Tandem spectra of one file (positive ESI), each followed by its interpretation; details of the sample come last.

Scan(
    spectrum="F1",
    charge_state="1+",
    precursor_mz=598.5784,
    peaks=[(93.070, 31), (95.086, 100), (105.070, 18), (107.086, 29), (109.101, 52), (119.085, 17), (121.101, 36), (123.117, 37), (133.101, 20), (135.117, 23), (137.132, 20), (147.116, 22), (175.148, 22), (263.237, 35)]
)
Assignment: Ion formula probably C37H76NO4+. Retention time: 63.3 min.
Fragment ions: 93.070: C7H9+; 95.086: C7H11+; 105.070: C8H9+; 107.086: C8H11+; 109.101: C8H13+; 119.085: C9H11+; 121.101: C9H13+; 123.117: C9H15+; 133.101: C10H13+; 135.117: C10H15+; 137.132: C10H17+; 147.116: C11H15+; 175.148: C13H19+; 263.237: C18H31O+

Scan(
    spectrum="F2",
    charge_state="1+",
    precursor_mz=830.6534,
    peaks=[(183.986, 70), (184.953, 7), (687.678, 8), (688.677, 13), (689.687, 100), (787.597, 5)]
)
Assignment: Ion formula probably C47H91NO8P+. The selected precursor is its M+2 isotope peak. Retention time: 63.4 min.

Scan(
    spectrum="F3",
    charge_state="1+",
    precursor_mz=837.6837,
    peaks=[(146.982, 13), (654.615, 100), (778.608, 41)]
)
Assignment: Probably SM 42:1;O2, C47H95N2O6P, as [M+Na]+. (p = 0.83). Retention time: 63.5 min.
Fragment ions: 146.982: C2H5NaO4P+; 778.608: C44H86NNaO6P+ (C3H9N lost)

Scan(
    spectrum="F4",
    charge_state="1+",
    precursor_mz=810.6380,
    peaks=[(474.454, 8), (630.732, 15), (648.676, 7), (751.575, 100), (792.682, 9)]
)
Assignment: Ion formula probably C47H89NO7P+. A better scan would help confirm this. Some main peaks are unassigned, so the spectrum may be mixed. Retention time: 63.5 min.

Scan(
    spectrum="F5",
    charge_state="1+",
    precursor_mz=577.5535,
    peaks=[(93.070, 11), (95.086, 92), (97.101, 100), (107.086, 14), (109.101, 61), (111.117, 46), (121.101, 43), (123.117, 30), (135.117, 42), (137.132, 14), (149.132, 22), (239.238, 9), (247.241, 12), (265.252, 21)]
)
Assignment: Fragments with one fitting formula: 149.132 C11H17+, 137.132 C10H17+, 135.117 C10H15+, 123.117 C9H15+, 121.101 C9H13+, 111.117 C8H15+, 109.101 C8H13+, 107.086 C8H11+, 97.101 C7H13+, 95.086 C7H11+, 93.070 C7H9+. Candidate ion formulas, none certain: C38H73O3+ 0.39. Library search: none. Retention time: 63.6 min.

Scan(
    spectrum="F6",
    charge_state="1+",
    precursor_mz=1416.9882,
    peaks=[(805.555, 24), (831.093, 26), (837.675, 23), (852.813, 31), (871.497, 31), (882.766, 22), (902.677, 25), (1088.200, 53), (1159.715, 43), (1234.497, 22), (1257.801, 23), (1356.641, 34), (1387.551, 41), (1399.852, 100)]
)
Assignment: Ion formula probably C77H144NO17P2+. A better scan would help confirm this. Some main peaks are unassigned, so the spectrum may be mixed. Retention time: 63.6 min.

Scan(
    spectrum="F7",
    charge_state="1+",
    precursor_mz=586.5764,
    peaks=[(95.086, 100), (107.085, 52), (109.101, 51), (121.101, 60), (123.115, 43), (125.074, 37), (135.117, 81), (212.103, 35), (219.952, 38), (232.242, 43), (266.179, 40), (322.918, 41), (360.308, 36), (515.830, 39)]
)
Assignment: Ion formula probably C36H76NO4+. Retention time: 63.6 min.

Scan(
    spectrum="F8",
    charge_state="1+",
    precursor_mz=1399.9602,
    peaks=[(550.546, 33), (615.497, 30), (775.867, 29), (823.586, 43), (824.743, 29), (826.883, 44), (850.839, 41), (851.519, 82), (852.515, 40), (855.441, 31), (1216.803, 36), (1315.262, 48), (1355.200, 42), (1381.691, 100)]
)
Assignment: Ion formula probably C77H141O17P2+. Another ion of the same compound would help confirm this. Some main peaks are unassigned, so the spectrum may be mixed. Retention time: 63.7 min.

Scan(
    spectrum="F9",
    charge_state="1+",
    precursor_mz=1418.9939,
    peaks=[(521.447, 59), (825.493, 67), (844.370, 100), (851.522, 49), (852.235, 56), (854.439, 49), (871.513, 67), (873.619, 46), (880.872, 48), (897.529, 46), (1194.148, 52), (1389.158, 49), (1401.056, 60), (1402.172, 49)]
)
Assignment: Ion formula probably C77H144NO17P2+. The selected precursor is its M+2 isotope peak. Retention time: 63.7 min.

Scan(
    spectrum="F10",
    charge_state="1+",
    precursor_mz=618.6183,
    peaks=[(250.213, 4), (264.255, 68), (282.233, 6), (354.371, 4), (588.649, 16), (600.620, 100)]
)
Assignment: Ion formula C41H80NO2+; adduct and structure open. A better scan would help confirm this. Some main peaks are unassigned, so the spectrum may be mixed. Retention time: 63.8 min.

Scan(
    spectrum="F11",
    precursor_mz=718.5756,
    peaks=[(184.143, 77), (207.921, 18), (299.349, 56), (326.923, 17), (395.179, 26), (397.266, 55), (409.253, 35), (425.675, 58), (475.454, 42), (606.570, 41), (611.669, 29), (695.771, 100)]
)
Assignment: Ion formula probably C40H81NO7P+. A better scan would help confirm this. Retention time: 63.8 min.

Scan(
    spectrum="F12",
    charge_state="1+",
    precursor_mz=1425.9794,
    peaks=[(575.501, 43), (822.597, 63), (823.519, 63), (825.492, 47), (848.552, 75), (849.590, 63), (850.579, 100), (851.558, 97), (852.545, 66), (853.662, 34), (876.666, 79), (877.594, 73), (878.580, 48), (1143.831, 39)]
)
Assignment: Ion formula probably C79H143O17P2+. Another ion of the same compound would help confirm this. Some main peaks are unassigned, so the spectrum may be mixed. Retention time: 63.9 min.

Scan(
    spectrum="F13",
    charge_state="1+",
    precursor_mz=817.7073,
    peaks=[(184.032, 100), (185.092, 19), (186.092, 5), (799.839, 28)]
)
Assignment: Tentatively the lipid SM 42:1;O2 (C47H96N2O6P, [M]+). The selected precursor is its M+2 isotope peak. (p = 0.62). Retention time: 63.9 min.

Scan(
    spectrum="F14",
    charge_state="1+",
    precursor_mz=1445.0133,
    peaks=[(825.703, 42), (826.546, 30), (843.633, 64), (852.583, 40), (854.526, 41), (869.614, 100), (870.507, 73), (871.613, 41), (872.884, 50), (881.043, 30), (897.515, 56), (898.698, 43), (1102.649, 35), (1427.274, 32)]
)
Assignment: Ion formula probably C79H146NO17P2+. The selected precursor is its M+2 isotope peak. Retention time: 63.9 min.

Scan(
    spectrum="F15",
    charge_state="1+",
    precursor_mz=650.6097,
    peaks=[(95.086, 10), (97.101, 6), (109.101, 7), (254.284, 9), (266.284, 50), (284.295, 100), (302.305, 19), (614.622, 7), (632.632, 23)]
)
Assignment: Candidate ion formulas, none certain: C41H80NO4+ 0.83. Under C41H80NO4+: main product ions: 302.305 C18H40NO2+, 284.295 C18H38NO+, 266.284 C18H36N+, 254.284 C17H36N+, 109.101 C8H13+, 97.101 C7H13+, 95.086 C7H11+. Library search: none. Retention time: 63.9 min.

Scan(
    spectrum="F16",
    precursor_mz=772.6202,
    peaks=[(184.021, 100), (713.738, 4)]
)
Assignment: Ion formula probably C44H87NO7P+. Some main peaks are unassigned, so the spectrum may be mixed. Retention time: 64.1 min.

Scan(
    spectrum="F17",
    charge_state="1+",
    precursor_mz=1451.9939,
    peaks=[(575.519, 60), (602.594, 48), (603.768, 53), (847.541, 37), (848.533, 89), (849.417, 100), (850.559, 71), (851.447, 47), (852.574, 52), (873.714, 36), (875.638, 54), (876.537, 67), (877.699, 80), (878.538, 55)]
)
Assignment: Ion formula probably C81H145O17P2+. Another ion of the same compound would help confirm this. Some main peaks are unassigned, so the spectrum may be mixed. Retention time: 64.1 min.

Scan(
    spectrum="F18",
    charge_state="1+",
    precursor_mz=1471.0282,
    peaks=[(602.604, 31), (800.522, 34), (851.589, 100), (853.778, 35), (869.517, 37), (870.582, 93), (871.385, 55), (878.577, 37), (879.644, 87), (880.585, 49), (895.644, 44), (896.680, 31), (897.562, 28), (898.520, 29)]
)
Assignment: Ion formula probably C81H148NO17P2+. The selected precursor is its M+2 isotope peak. Retention time: 64.1 min.

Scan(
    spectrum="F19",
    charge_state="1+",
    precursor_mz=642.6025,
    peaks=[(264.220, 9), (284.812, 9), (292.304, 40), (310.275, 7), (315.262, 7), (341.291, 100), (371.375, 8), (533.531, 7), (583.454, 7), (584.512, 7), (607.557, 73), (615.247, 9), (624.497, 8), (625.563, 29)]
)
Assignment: Ion formula probably C39H80NO5+. Retention time: 64.1 min.

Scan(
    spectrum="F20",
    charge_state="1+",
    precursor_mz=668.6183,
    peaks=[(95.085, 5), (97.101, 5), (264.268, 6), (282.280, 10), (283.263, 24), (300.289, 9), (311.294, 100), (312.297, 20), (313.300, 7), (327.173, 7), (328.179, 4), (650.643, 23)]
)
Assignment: Ion formula probably C41H82NO5+. Retention time: 64.2 min.
Fragment ions: 95.085: C7H11+; 97.101: C7H13+; 264.268: C18H34N+; 282.280: C18H36NO+; 283.263: C18H35O2+; 300.289: C18H38NO2+; 311.294: C20H39O2+

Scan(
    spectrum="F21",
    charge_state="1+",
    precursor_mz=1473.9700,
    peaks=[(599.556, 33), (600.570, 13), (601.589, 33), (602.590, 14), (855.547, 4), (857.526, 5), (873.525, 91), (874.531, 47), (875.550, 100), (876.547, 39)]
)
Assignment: Ion formula probably C81H144NaO17P2+. A better scan would help confirm this. Some main peaks are unassigned, so the spectrum may be mixed. Retention time: 64.3 min.

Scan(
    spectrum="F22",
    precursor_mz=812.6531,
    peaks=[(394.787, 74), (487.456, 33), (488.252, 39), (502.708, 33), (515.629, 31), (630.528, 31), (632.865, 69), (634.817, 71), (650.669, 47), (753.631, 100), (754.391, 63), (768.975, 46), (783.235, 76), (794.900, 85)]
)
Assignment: Ion formula probably C47H91NO7P+. Some main peaks are unassigned, so the spectrum may be mixed. Retention time: 64.3 min.

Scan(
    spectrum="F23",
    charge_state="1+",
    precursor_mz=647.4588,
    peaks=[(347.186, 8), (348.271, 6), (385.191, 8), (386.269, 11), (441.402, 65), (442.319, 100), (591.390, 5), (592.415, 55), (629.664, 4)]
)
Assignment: Ion formula C42H64O3P+; adduct and structure open. A better scan would help confirm this. Retention time: 64.3 min.

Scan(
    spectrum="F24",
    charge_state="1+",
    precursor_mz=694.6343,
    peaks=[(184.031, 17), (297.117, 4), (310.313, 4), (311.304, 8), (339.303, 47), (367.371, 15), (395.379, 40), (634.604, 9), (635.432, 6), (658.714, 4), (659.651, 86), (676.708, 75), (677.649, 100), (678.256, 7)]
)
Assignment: Ion formula probably C43H84NO5+. Some main peaks are unassigned, so the spectrum may be mixed. Retention time: 64.3 min.

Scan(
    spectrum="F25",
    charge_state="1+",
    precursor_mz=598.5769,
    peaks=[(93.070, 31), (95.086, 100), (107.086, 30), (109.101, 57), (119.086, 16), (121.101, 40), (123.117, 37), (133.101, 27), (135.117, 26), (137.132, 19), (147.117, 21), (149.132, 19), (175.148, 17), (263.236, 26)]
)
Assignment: Ion formula probably C37H76NO4+. Retention time: 64.4 min.
Fragment ions: 93.070: C7H9+; 95.086: C7H11+; 107.086: C8H11+; 109.101: C8H13+; 119.086: C9H11+; 121.101: C9H13+; 123.117: C9H15+; 133.101: C10H13+; 135.117: C10H15+; 137.132: C10H17+; 147.117: C11H15+; 149.132: C11H17+; 175.148: C13H19+; 263.236: C18H31O+

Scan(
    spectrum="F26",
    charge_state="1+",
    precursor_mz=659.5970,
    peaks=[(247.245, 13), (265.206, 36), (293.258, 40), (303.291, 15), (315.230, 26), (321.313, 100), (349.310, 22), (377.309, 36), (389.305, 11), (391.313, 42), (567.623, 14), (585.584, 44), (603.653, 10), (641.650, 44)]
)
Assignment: Ion formula probably C43H79O4+. Retention time: 64.4 min.

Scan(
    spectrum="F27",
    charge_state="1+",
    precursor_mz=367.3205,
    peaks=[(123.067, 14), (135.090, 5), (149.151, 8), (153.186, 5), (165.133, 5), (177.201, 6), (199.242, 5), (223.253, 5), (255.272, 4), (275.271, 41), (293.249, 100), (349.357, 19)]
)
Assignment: Ion formula C23H43O3+; adduct and structure open. A better scan would help confirm this. Retention time: 64.4 min.

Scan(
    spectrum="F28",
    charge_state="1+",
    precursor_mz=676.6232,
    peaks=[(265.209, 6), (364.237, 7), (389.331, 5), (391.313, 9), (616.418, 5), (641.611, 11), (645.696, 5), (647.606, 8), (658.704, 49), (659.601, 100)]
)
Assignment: Ion formula probably C43H82NO4+. A better scan would help confirm this. Retention time: 64.5 min.

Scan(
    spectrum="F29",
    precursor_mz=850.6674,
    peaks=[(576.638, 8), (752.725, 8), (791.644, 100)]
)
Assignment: Ion formula probably C50H93NO7P+. Some main peaks are unassigned, so the spectrum may be mixed. Retention time: 64.5 min.

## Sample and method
Organism: Homo sapiens
Mass spectrometer: LTQ Orbitrap Velos
Study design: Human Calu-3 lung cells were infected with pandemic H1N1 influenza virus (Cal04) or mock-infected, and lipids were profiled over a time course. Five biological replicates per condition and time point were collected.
Sample: material: cultured lung cells, lipid extract; strain: Calu-3; treatment: mock infection; method: lipidomics LC-MS/MS, positive mode, C18 column, LTQ Orbitrap Velos; extract: MPLEx chloroform/methanol, organic phase (lipids); time: 36 h
Dataset: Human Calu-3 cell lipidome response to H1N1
Keywords: omics, lipidomics, H7N9
MassIVE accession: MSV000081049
